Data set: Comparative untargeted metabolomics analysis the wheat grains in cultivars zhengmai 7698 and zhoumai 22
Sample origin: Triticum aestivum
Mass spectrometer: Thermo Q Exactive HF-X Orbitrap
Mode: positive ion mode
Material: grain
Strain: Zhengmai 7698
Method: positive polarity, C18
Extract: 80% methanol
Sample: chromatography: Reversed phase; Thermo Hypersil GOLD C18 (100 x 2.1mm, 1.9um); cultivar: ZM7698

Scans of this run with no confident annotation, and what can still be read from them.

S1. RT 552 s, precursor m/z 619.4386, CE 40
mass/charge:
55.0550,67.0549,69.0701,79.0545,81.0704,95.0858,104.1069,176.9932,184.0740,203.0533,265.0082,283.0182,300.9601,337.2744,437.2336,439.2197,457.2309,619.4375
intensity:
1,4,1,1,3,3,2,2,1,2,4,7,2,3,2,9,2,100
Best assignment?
Small ions: 104.1069 C5H14NO+, 95.0858 C7H11+, 81.0704 C6H9+, 79.0545 C6H7+, 69.0701 C5H9+, 67.0549 C5H7+, 55.0550 C4H7+. Often a marker: 104.1069 (choline); isomers are possible.

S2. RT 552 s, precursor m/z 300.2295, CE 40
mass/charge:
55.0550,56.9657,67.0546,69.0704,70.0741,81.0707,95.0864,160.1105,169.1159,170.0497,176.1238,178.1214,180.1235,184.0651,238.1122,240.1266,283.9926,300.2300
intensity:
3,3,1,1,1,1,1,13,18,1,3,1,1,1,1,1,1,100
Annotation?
Ion formula C18H31NNaO+; adduct and structure open. This ion alone may not settle the call.

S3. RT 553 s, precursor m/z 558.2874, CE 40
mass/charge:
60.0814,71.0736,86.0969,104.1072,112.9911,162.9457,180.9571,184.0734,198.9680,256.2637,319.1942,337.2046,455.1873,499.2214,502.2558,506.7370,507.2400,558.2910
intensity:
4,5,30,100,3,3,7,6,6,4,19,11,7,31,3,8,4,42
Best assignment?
Small ions: 104.1072 C5H14NO+, 86.0969 C5H12N+. Often a marker: 104.1072 (choline); isomers are possible.

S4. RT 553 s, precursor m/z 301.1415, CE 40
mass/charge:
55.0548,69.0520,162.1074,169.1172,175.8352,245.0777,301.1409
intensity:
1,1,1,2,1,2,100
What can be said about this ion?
Ion formula C16H22NaO4+; adduct and structure open. This scan alone may not settle the call. The spectrum may be mixed.

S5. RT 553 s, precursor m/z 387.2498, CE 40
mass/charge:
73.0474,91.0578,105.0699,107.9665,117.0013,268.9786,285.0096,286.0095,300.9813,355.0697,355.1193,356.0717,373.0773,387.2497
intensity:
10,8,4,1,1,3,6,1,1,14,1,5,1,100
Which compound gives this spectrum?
Likely metal adduct ion. This scan alone may not settle the call. Estimated probability 0.95.

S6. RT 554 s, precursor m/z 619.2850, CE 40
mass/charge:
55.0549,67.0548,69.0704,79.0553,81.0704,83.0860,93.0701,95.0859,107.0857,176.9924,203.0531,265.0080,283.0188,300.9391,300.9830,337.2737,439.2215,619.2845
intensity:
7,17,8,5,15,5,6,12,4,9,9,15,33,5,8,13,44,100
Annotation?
Tentatively the lipid LPI 18:2 (C27H49O12P, [M+Na]+). Estimated probability 0.58.
Peak assignments: m/z 55.0549 C4H7+ | m/z 67.0548 C5H7+ | m/z 69.0704 C5H9+ | m/z 79.0553 C6H7+ | m/z 81.0704 C6H9+ | m/z 83.0860 C6H11+ | m/z 93.0701 C7H9+ | m/z 95.0859 C7H11+ | m/z 107.0857 C8H11+ | m/z 176.9924 C3H7NaO5P+ | m/z 203.0531 C6H12NaO6+ | m/z 265.0080 C6H11NaO8P+ | m/z 283.0188 C6H13NaO9P+ | m/z 439.2215 C21H37NaO6P+ | m/z 619.2845 C27H49NaO12P+ precursor

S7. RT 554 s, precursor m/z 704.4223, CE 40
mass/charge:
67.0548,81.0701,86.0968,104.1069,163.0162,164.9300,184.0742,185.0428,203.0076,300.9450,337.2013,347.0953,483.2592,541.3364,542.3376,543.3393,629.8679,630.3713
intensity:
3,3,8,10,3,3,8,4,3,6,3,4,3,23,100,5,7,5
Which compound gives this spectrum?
Small ions: 104.1069 C5H14NO+, 86.0968 C5H12N+. The spectrum may be mixed.

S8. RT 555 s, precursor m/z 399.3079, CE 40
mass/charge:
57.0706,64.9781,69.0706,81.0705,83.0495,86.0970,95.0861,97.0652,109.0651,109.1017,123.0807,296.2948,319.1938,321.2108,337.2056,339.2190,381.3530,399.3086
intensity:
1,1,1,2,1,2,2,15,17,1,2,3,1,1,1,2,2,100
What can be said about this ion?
Small ions: 109.1017 C8H13+, 109.0651 C7H9O+, 97.0652 C6H9O+, 95.0861 C7H11+, 86.0970 C5H12N+, 83.0495 C5H7O+, 81.0705 C6H9+, 69.0706 C5H9+, 57.0706 C4H9+.

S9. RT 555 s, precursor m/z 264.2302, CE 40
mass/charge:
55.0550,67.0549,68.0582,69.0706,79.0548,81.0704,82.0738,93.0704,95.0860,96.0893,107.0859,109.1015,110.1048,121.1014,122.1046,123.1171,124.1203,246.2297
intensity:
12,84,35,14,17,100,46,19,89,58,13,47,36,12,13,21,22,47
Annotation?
Tentatively Pentadecanamide, CCCCCCCCCCCCCCC(N)=O or a related isomer (C15H31NO, [M+Na]+). Likely class: Fatty Acyls. This ion alone may not settle the call. Estimated probability 0.52. The spectrum may be mixed.
Peak assignments: m/z 55.0550 C4H7+ | m/z 67.0549 C5H7+ | m/z 69.0706 C5H9+ | m/z 79.0548 C6H7+ | m/z 81.0704 C6H9+ | m/z 93.0704 C7H9+ | m/z 95.0860 C7H11+ | m/z 107.0859 C8H11+ | m/z 109.1015 C8H13+ | m/z 121.1014 C9H13+ | m/z 123.1171 C9H15+

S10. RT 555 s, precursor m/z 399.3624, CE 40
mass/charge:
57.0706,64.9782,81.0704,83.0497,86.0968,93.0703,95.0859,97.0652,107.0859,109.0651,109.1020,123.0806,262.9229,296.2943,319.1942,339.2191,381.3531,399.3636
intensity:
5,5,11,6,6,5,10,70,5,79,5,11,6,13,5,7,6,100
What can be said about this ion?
Tentatively campest-4-en-3-one, CC(C)C(C)CCC(C)C1CCC2C3CCC4=CC(=O)CCC4(C)C3CCC12C (C28H46O, [M+H]+). Likely class: Steroids and steroid derivatives. Estimated probability 0.66. The spectrum may be mixed.
Peak assignments: m/z 57.0706 C4H9+ | m/z 81.0704 C6H9+ | m/z 83.0497 C5H7O+ | m/z 93.0703 C7H9+ | m/z 95.0859 C7H11+ | m/z 97.0652 C6H9O+ | m/z 107.0859 C8H11+ | m/z 109.0651 C7H9O+ | m/z 109.1020 C8H13+ | m/z 123.0806 C8H11O+ | m/z 381.3531 C28H45+ loss of H2O | m/z 399.3636 C28H47O+ precursor
Chance of each structure for C28H46O [M+H]+: campest-4-en-3-one, CC(C)C(C)CCC(C)C1CCC2C3CCC4=CC(=O)CCC4(C)C3CCC12C 0.66 | CCC(C)CCCC(C)C1CCC2C3CCC4=CC(=O)CCC4(C)C3CCC12C 0.03 | something else 0.31

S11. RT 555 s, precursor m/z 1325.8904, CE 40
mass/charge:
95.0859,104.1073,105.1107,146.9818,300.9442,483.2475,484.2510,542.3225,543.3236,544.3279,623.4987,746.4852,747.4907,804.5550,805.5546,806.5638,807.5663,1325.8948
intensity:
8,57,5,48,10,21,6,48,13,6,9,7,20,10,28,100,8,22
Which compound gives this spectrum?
Small ions: 104.1073 C5H14NO+, 95.0859 C7H11+. Often a marker: 104.1073 (choline); isomers are possible.

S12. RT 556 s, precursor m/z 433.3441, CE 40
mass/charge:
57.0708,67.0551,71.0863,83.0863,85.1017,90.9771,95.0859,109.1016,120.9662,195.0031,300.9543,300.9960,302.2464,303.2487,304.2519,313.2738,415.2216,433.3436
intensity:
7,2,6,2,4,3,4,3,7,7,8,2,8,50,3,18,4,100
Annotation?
Best ion formula, uncertain: C29H46NaO+. This ion alone may not settle the call.

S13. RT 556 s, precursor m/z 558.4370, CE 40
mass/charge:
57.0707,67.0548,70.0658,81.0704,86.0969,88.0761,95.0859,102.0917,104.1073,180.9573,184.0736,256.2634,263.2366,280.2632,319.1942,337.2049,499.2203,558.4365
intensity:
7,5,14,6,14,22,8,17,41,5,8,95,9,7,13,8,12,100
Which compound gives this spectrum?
Ranked ion formulas (unconfirmed): C31H60NO7+ 0.81. Under C31H60NO7+: main product ions: 280.2632 C18H34NO+, 263.2366 C18H31O+, 256.2634 C16H34NO+, 104.1073 C5H14NO+, 102.0917 C5H12NO+, 95.0859 C7H11+, 88.0761 C4H10NO+, 86.0969 C5H12N+, 81.0704 C6H9+, 70.0658 C4H8N+, 67.0548 C5H7+, 57.0707 C4H9+. The spectrum may be mixed.

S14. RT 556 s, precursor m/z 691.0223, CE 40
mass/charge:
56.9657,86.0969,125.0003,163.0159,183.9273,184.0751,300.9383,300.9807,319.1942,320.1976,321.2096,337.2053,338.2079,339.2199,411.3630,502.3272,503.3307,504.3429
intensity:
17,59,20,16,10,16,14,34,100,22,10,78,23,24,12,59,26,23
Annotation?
Small ions: 86.0969 C5H12N+.

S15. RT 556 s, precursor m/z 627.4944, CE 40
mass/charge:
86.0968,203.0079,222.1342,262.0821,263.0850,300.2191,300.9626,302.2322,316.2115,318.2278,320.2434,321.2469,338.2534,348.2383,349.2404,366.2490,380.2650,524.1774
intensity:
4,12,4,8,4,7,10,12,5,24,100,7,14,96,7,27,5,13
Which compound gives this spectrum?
Ranked ion formulas (unconfirmed): C35H67N2O7+ 0.50. Under C35H67N2O7+: peaks explained: 380.2650 C18H38NO7+, 366.2490 C17H36NO7+, 348.2383 C17H34NO6+, 338.2534 C16H36NO6+, 320.2434 C16H34NO5+, 318.2278 C16H32NO5+, 316.2115 C16H30NO5+, 302.2322 C16H32NO4+, 300.2191 C16H30NO4+.

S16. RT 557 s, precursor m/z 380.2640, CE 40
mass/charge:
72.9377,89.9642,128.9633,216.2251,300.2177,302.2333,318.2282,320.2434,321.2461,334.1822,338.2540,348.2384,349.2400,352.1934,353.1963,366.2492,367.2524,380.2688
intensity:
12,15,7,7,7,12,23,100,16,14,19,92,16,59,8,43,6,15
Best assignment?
Precursor loses CH4O to 348.2384, C2H2O to 338.2540, C2H4O2 to 320.2434.

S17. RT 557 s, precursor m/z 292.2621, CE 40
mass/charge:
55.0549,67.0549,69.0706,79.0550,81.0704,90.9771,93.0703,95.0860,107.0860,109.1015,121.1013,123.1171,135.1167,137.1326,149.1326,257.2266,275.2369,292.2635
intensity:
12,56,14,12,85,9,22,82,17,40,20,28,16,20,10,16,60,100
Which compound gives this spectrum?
Precursor loses NH3 to 275.2369, H2O + NH3 to 257.2266. Small ions: 149.1326 C11H17+, 137.1326 C10H17+, 135.1167 C10H15+, 123.1171 C9H15+, 121.1013 C9H13+, 109.1015 C8H13+, 107.0860 C8H11+, 95.0860 C7H11+, 93.0703 C7H9+, 81.0704 C6H9+, 79.0550 C6H7+, 69.0706 C5H9+, 67.0549 C5H7+, 55.0549 C4H7+.

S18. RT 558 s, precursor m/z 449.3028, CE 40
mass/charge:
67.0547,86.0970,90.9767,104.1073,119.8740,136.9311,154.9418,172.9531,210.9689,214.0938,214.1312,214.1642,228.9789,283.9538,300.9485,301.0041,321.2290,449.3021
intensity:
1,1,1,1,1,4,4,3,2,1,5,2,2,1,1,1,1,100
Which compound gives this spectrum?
Small ions: 104.1073 C5H14NO+, 86.0970 C5H12N+, 67.0547 C5H7+. Often a marker: 104.1073 (choline), 86.0970 (leucine or isoleucine immonium); isomers are possible.

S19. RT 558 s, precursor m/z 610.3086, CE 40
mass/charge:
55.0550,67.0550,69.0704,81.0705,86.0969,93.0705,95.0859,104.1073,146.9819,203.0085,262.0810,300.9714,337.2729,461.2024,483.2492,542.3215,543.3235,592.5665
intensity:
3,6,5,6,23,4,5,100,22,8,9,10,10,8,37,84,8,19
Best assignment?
Small ions: 104.1073 C5H14NO+, 95.0859 C7H11+, 86.0969 C5H12N+, 81.0705 C6H9+, 67.0550 C5H7+. Often a marker: 104.1073 (choline), 86.0969 (leucine or isoleucine immonium); isomers are possible.

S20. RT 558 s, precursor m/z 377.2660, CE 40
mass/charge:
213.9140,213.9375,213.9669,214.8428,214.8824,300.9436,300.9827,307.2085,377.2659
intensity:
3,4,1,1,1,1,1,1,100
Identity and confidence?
Ion formula C21H38NaO4+; adduct and structure open. This ion alone may not settle the call.

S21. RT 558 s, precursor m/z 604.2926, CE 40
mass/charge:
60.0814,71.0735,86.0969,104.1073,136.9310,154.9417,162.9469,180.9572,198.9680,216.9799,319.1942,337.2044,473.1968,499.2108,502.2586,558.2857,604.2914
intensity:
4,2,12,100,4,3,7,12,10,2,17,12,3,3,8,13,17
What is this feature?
Small ions: 104.1073 C5H14NO+, 86.0969 C5H12N+. Often a marker: 104.1073 (choline); isomers are possible.

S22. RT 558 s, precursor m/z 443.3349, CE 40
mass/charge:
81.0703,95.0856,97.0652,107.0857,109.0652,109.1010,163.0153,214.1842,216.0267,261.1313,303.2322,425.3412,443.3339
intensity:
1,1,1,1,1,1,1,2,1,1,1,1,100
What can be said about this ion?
Best ion formula, uncertain: C23H48NaO6+. Estimated probability 0.51.
Peak assignments: m/z 81.0703 C6H9+ | m/z 95.0856 C7H11+ | m/z 97.0652 C6H9O+ | m/z 107.0857 C8H11+ | m/z 109.0652 C7H9O+ | m/z 109.1010 C8H13+ | m/z 261.1313 C10H22NaO6+ | m/z 443.3339 C23H48NaO6+ precursor

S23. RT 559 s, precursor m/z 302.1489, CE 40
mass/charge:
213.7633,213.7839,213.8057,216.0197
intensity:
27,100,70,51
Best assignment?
Ion formula C12H26NNaO4P+; adduct and structure open. Possibly formed in the source. The spectrum may be mixed.

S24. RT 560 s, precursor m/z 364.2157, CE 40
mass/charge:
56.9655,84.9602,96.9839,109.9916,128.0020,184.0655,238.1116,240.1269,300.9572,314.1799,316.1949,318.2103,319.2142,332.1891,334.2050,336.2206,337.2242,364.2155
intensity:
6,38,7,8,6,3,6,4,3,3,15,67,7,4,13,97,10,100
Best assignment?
Reads as calcium adduct ion (CaC16H37N2O2Cl+). Estimated probability 0.59.

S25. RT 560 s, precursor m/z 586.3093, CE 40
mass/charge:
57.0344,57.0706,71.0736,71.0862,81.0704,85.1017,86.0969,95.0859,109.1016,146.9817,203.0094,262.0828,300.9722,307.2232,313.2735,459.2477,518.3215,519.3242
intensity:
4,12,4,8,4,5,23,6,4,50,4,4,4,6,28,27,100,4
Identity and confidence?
Small ions: 95.0859 C7H11+, 86.0969 C5H12N+, 85.1017 C6H13+, 71.0862 C5H11+, 57.0706 C4H9+. Often a marker: 86.0969 (leucine or isoleucine immonium); isomers are possible.
